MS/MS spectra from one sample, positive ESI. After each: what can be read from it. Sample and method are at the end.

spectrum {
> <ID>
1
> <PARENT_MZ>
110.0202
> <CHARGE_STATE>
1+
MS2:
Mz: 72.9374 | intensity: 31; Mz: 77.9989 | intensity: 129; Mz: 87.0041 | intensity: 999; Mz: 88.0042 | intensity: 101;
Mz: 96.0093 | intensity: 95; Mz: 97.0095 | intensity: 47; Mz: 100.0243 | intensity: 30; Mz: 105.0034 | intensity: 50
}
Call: Probably not a sample metabolite as such: magnesium adduct ion, MgC2H4N3O+. A better scan would help confirm this. Eluted at 288 s.

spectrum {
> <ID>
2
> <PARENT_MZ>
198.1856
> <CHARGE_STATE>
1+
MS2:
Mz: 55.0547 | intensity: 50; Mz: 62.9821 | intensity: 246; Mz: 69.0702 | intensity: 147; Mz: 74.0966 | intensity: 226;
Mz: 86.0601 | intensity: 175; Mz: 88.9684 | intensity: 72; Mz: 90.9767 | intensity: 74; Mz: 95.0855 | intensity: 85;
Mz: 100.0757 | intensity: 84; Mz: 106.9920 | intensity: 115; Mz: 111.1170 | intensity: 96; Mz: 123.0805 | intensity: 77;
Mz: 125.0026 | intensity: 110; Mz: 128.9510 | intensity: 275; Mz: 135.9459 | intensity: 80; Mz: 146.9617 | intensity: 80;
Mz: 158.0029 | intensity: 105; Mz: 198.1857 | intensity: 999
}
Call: Composition C12H24NO+; not identified further. A better scan would help confirm this. Eluted at 288 s.

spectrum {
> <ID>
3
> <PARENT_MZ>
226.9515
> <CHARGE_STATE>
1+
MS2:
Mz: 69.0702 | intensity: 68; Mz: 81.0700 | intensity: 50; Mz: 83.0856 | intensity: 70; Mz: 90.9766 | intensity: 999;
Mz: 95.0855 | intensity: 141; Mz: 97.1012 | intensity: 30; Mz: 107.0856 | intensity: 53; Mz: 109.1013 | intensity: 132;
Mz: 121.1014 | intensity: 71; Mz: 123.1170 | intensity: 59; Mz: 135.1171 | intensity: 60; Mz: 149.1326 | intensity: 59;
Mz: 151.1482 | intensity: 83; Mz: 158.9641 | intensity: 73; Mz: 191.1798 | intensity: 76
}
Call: Probably not a sample metabolite as such: salt cluster ion, C3H3O6Na4+. Eluted at 289 s.

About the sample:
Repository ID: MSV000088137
